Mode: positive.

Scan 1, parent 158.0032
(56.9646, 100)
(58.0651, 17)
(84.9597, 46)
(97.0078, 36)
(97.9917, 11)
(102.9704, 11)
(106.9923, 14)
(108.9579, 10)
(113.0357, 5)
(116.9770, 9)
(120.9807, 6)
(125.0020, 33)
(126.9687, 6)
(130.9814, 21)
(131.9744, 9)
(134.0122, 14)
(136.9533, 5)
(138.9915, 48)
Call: Likely calcium adduct ion: CaC8H6O+. Estimated probability 0.54. Elutes at 0.0 min.

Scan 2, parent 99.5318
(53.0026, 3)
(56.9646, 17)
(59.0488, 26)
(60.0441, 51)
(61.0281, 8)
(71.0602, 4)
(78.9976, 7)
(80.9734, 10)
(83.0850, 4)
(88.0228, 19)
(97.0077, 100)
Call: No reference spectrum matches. Formula: undetermined. Elutes at 0.4 min.

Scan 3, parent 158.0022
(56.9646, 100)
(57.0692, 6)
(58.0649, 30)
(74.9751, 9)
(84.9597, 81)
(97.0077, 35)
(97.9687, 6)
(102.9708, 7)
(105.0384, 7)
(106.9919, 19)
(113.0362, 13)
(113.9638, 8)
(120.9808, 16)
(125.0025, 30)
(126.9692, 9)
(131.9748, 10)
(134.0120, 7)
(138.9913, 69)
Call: Likely calcium adduct ion: CaC8H6O+. Estimated probability 0.54. Elutes at 0.5 min.

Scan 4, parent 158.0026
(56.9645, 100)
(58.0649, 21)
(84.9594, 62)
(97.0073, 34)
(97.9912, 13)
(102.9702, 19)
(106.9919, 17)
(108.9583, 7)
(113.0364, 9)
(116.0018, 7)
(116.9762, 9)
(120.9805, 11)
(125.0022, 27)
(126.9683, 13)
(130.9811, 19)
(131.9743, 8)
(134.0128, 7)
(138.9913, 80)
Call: Likely calcium adduct ion: CaC8H6O+. Estimated probability 0.54. Elutes at 1.6 min.

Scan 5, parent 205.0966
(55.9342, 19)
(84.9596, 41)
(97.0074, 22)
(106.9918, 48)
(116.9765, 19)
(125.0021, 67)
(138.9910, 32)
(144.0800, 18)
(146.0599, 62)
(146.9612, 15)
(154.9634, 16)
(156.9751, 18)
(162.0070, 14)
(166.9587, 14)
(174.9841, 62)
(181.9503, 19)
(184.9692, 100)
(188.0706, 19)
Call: Composition C11H13N2O2+; not identified further. Some main peaks are unassigned, so the spectrum may be mixed. Elutes at 2.0 min.

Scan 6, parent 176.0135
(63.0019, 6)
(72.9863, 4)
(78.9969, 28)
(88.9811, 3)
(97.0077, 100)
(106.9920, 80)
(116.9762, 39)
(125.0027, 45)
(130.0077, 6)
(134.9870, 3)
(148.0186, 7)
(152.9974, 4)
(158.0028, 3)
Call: Likely calcium adduct ion: CaC8H8O2+. Estimated probability 0.65. Elutes at 2.0 min.

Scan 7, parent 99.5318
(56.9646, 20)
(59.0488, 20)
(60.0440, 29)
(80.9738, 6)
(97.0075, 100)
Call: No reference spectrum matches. Formula: undetermined. Elutes at 3.6 min.

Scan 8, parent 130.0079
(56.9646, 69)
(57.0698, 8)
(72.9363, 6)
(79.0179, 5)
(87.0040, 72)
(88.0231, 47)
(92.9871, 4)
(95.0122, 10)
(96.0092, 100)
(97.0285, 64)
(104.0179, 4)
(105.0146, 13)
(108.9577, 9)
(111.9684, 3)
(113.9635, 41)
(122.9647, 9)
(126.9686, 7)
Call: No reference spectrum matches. Formula: undetermined. Neutral losses: HNCO to 87.0040. Elutes at 3.7 min.

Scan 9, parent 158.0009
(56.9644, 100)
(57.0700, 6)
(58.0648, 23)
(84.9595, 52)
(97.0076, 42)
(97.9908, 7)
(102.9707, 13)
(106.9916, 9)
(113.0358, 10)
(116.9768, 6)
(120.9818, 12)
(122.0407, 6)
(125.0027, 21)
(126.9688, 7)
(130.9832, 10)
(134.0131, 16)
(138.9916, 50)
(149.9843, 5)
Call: Likely calcium adduct ion: CaC6H7ONa+. Estimated probability 0.85. Elutes at 4.0 min.

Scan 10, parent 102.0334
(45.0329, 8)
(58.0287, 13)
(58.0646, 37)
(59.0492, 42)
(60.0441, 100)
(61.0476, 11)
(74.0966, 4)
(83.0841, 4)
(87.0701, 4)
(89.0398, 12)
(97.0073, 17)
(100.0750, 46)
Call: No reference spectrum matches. Formula: undetermined. Elutes at 4.9 min.

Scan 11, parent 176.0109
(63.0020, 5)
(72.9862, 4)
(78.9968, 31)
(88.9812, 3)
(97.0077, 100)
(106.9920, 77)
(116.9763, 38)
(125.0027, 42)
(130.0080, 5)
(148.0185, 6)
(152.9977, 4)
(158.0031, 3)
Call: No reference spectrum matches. Ranked ion formulas (unconfirmed): C4H6N3O3S+, score 0.89. The first would be C4H5N3O3S as [M+H]+. Assuming C4H6N3O3S+: fragment formulas: 148.0185 C3H6N3O2S+, 130.0080 C3H4N3OS+, 116.9763 C2HN2O2S+. Elutes at 5.1 min.

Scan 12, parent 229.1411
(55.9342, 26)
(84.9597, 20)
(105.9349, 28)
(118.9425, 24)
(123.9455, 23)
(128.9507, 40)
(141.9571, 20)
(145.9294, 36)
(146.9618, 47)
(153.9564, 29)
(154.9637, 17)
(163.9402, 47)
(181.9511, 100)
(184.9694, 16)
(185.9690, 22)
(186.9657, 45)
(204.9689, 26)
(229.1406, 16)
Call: Likely inorganic or metal-containing ion. Estimated probability 0.80. Elutes at 5.9 min.

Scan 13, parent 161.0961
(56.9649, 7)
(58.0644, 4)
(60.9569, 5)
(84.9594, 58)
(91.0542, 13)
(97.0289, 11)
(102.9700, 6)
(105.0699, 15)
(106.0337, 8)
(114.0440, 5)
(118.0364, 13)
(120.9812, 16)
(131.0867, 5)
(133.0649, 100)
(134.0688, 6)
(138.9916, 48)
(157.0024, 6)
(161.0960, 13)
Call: Ion formula probably C11H13O+. Some main peaks are unassigned, so the spectrum may be mixed. Elutes at 6.0 min.

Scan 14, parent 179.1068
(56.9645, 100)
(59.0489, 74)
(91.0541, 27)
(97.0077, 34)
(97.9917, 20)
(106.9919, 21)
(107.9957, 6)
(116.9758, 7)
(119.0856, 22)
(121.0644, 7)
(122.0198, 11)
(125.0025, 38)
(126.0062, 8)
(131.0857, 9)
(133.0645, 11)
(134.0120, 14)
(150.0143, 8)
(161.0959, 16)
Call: C11H15O2+; most likely C11H14O2 as [M+H]+. No structure assigned. Some main peaks are unassigned, so the spectrum may be mixed. Elutes at 6.1 min.

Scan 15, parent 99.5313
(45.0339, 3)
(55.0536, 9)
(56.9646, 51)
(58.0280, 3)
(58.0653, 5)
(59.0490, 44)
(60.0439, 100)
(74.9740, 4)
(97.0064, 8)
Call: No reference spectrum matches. Formula: undetermined. Elutes at 6.2 min.

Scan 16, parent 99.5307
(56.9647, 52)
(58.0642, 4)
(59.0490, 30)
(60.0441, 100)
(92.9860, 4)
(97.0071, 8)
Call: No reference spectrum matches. Formula: undetermined. Elutes at 6.7 min.

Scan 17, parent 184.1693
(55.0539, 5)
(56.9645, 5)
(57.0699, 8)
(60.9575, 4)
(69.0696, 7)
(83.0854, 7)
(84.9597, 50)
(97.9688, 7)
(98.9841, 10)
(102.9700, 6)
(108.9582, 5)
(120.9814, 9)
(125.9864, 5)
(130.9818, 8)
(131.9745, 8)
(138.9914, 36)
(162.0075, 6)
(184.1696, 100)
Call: Ion formula probably C11H22NO+. Elutes at 6.8 min.

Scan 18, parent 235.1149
(57.0701, 8) "C4H9+"
(59.0491, 7) "C3H7O+"
(77.0052, 28) "C2H5OS+"
(81.0695, 14) "C6H9+"
(91.0540, 100) "C7H7+"
(95.0158, 43)
(106.9931, 6)
(113.0266, 23)
(117.0698, 49) "C9H9+"
(118.0731, 6)
(125.0030, 6)
(132.0031, 6)
(150.0144, 11)
(158.0023, 7)
(168.9746, 13)
(184.9691, 15)
(194.9659, 8)
(212.9641, 23)
Call: Ion formula probably C14H19OS+. Estimated probability 0.59. Elutes at 6.8 min.

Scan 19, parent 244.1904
(55.0541, 38) "C4H7+"
(57.0699, 60) "C4H9+"
(69.0690, 36) "C5H9+"
(81.0699, 42) "C6H9+"
(83.0854, 73) "C6H11+"
(84.9595, 39)
(95.0854, 66) "C7H11+"
(97.1005, 42) "C7H13+"
(107.0856, 46) "C8H11+"
(121.1015, 44) "C9H13+"
(138.9912, 35)
(148.0185, 34)
(157.0611, 64)
(163.1478, 64) "C12H19+ (CH7NO3 lost)"
(180.0171, 49)
(180.1747, 61) "C12H22N+ (CH2O2 + H2O lost)"
(181.1587, 35) "C12H21O+ (CH5NO2 lost)"
(184.9684, 100)
Call: C13H26NO3+; most likely C13H25NO3 as [M+H]+. No structure assigned. Likely class: Fatty Acyls. Estimated probability 0.92. Elutes at 6.9 min.
Possible structures for C13H25NO3 [M+H]+ (probability): 13-amino-13-oxotridecanoic acid, NC(=O)CCCCCCCCCCCC(=O)O (in silico) 0.15; something else 0.85

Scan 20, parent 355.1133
(91.0537, 6) "C7H7+"
(146.9688, 11)
(164.9794, 10)
(166.9950, 5) "C5H4NaO5+"
(168.9906, 17)
(176.9792, 37)
(182.9895, 43) "C5H4NaO6+"
(187.0011, 7)
(194.9899, 100) "C6H4NaO6+"
(201.0008, 5)
(284.9214, 5)
(288.9276, 11)
(306.9373, 8)
(329.1146, 5)
(330.1198, 4)
(337.1024, 15) "C18H18NaO5+ (H2O lost)"
(340.1512, 4)
(355.1150, 65) "C18H20NaO6+ (precursor)"
Call: Ion formula probably C18H20NaO6+. Estimated probability 0.78. Elutes at 6.9 min.

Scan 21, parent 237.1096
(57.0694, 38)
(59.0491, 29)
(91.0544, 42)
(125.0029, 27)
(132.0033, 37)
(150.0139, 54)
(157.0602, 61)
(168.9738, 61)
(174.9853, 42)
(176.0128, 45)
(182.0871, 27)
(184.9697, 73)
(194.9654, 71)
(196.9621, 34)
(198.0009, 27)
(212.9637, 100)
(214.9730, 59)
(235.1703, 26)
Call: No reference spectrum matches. Formula: undetermined. Fragments with one fitting formula: 59.0491 C3H7O+, 57.0694 C4H9+. Elutes at 7.0 min.

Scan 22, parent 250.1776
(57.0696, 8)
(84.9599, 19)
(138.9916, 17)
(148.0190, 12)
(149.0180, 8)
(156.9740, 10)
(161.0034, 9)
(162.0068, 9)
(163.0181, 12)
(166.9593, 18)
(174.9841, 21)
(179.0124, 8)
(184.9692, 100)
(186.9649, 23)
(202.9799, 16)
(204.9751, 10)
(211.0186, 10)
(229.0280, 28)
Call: Composition C13H25NNaO2+; not identified further. Another ion of the same compound would help confirm this. Some main peaks are unassigned, so the spectrum may be mixed. Elutes at 7.4 min.

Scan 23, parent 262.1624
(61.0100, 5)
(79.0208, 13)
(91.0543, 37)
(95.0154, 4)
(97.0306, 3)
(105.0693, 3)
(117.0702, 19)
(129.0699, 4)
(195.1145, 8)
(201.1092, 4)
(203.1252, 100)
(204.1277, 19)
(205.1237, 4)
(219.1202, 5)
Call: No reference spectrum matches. Formula: undetermined. Fragments with one fitting formula: 117.0702 C9H9+, 91.0543 C7H7+. Possible markers: 91.0543 (benzyl or tropylium). Elutes at 7.5 min.

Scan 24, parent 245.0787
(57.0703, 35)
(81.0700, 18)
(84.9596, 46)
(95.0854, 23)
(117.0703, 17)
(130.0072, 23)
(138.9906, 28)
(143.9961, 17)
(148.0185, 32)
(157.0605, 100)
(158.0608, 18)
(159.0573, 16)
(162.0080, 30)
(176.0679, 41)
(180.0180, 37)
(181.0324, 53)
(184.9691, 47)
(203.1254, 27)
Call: Ion formula probably C12H14NaO4+. Some main peaks are unassigned, so the spectrum may be mixed. Elutes at 7.6 min.

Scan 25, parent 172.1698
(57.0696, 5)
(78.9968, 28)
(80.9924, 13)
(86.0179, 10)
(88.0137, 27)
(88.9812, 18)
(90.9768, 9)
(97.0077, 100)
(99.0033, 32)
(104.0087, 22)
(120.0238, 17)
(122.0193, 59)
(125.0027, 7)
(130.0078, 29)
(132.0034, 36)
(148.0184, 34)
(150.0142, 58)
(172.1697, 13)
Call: Ion formula probably C10H22NO+. Some main peaks are unassigned, so the spectrum may be mixed. Elutes at 7.6 min.

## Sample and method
Species: Taonia atomaria
Instrument: LCMS-qTOF
Preparation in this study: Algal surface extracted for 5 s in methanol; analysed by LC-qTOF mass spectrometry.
Material: algal surface extract
Extract: methanol, 5 s surface dip
Dataset: Taonia atomaria EMPREINTES project
MassIVE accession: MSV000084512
